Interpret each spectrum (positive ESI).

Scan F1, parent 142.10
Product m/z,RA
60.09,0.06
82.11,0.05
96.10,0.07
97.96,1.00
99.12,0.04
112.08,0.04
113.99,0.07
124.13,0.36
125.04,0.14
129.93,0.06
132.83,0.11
Ion formula probably C6H12N3O+. This scan alone may not settle the call. Retention time: 888 s. CE 35.

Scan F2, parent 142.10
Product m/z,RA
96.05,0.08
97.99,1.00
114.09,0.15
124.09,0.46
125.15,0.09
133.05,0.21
Ion formula probably C6H12N3O+. This scan alone may not settle the call. Retention time: 889 s. CE 35.

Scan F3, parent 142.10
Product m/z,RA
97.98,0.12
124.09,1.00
Ion formula C6H12N3O+; adduct and structure open. This scan alone may not settle the call. Retention time: 907 s. CE 35.

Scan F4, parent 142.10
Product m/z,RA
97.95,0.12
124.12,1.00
Ion formula C6H12N3O+; adduct and structure open. This scan alone may not settle the call. Retention time: 910 s. CE 35.

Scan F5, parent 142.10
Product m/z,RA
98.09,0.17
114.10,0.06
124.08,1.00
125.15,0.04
Ion formula C6H12N3O+; adduct and structure open. This scan alone may not settle the call. Retention time: 912 s. CE 35.

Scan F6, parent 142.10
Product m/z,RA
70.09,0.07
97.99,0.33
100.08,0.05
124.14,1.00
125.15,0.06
Ion formula C6H12N3O+; adduct and structure open. This scan alone may not settle the call. Retention time: 914 s. CE 35.

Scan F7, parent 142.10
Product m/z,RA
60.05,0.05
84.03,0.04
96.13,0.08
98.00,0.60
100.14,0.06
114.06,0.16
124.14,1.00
Ion formula C6H12N3O+; adduct and structure open. This scan alone may not settle the call. Retention time: 916 s. CE 35.

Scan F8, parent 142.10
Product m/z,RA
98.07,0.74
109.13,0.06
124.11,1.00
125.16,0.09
Ion formula C6H12N3O+; adduct and structure open. This scan alone may not settle the call. Retention time: 917 s. CE 35.

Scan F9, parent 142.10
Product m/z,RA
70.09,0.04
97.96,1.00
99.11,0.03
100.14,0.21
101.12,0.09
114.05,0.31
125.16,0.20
Ion formula C6H12N3O+; adduct and structure open. This scan alone may not settle the call. Retention time: 919 s. CE 35.

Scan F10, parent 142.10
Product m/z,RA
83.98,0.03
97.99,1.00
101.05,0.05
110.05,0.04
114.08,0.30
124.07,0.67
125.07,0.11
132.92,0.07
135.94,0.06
Ion formula C6H12N3O+; adduct and structure open. This scan alone may not settle the call. Retention time: 921 s. CE 35.

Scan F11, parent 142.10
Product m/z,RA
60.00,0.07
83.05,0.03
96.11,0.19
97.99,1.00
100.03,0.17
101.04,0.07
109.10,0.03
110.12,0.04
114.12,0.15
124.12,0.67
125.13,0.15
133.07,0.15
Ion formula C6H12N3O+; adduct and structure open. This scan alone may not settle the call. Retention time: 923 s. CE 35.

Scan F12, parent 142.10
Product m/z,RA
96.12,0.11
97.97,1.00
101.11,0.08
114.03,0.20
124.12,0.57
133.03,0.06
Ion formula probably C6H12N3O+. Retention time: 925 s. CE 35.

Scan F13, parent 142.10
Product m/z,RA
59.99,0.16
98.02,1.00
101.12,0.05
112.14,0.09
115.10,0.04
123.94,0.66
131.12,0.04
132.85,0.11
Ion formula probably C6H12N3O+. This scan alone may not settle the call. Retention time: 928 s. CE 35.

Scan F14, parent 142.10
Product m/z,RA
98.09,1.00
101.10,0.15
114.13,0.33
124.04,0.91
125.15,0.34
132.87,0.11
Ion formula probably C6H12N3O+. This scan alone may not settle the call. Retention time: 930 s. CE 35.

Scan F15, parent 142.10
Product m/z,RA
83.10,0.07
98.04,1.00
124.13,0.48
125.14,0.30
Ion formula probably C6H12N3O+. This scan alone may not settle the call. Retention time: 932 s. CE 35.
Chance of each structure for C6H11N3O [M+H]+: Histidinol, NC(CO)Cc1c[nH]cn1 0.11; none of these 0.89

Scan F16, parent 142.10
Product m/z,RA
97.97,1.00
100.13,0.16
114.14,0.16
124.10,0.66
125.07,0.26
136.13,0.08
Ion formula probably C6H12N3O+. This scan alone may not settle the call. Retention time: 933 s. CE 35.

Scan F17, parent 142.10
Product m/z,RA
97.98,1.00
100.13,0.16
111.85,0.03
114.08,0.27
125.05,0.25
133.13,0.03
Ion formula probably C6H12N3O+. This scan alone may not settle the call. Retention time: 935 s. CE 35.

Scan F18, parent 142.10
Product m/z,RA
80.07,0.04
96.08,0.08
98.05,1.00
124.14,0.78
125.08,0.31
Ion formula probably C6H12N3O+. This scan alone may not settle the call. Retention time: 937 s. CE 35.

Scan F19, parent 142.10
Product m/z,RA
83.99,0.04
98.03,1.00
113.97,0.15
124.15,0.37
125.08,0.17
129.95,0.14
Ion formula probably C6H12N3O+. This scan alone may not settle the call. Retention time: 940 s. CE 35.

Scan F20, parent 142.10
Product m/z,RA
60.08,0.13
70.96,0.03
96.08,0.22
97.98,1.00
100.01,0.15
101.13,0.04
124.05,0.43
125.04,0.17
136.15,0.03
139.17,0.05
Ion formula probably C6H12N3O+. This scan alone may not settle the call. Retention time: 942 s. CE 35.

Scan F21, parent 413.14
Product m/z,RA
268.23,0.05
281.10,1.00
Reads as siloxane background ion. This scan alone may not settle the call. Retention time: 949 s. CE 35.

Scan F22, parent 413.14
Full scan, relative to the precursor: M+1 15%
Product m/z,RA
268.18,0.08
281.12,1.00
Tentatively N6-Threonylcarbamoyladenosine, CC(O)C(NC(=O)Nc1ncnc2c1ncn2C1OC(CO)C(O)C1O)C(=O)O (C15H20N6O8, [M+H]+). This scan alone may not settle the call. Retention time: 952 s. CE 35.
Chance of each structure for C15H20N6O8 [M+H]+: N6-Threonylcarbamoyladenosine, CC(O)C(NC(=O)Nc1ncnc2c1ncn2C1OC(CO)C(O)C1O)C(=O)O 0.55; none of these 0.45

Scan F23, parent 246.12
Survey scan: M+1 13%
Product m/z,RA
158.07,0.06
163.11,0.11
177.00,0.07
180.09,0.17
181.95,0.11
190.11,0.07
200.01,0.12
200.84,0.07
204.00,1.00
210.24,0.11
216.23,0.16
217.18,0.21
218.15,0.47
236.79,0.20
Ion formula probably C13H16N3O2+. This scan alone may not settle the call. Retention time: 982 s. CE 35.

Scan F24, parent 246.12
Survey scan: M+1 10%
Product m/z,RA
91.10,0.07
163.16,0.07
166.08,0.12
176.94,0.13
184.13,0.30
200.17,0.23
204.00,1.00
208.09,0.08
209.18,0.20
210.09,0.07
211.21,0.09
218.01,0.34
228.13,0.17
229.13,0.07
Ion formula probably C13H16N3O2+. This scan alone may not settle the call. Retention time: 984 s. CE 35.

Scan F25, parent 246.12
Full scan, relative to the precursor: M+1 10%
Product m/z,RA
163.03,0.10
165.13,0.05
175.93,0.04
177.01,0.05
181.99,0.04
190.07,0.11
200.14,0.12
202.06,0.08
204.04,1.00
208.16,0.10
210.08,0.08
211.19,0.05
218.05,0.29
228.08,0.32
Ion formula probably C13H16N3O2+. This scan alone may not settle the call. Retention time: 986 s. CE 35.

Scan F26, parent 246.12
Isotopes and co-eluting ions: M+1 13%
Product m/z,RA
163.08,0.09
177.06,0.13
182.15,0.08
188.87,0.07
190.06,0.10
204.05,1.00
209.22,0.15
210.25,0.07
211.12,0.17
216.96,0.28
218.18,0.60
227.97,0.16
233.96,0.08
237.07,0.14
Ion formula probably C13H16N3O2+. This scan alone may not settle the call. Retention time: 988 s. CE 35.

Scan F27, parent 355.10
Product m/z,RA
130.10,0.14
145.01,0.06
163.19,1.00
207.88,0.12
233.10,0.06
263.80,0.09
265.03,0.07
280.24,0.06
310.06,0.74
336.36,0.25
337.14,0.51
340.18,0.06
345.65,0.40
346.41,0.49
Ion formula C16H19O9+; adduct and structure open. This scan alone may not settle the call. Retention time: 1061 s. CE 35.

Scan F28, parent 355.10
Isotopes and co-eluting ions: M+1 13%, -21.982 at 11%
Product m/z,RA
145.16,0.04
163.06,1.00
Ion formula C16H19O9+; adduct and structure open. This scan alone may not settle the call. Retention time: 1067 s. CE 35.

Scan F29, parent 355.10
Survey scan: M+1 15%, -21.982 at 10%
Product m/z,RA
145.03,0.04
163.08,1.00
Ion formula C16H19O9+; adduct and structure open. This scan alone may not settle the call. Retention time: 1068 s. CE 35.

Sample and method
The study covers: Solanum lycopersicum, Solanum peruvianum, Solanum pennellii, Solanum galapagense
Mass spectrometer: LTQ-FT (Thermo Fisher Scientific)
Sample: organism: Solanum peruvianum; cultivar: LA3858; tissue: fruit
Dataset: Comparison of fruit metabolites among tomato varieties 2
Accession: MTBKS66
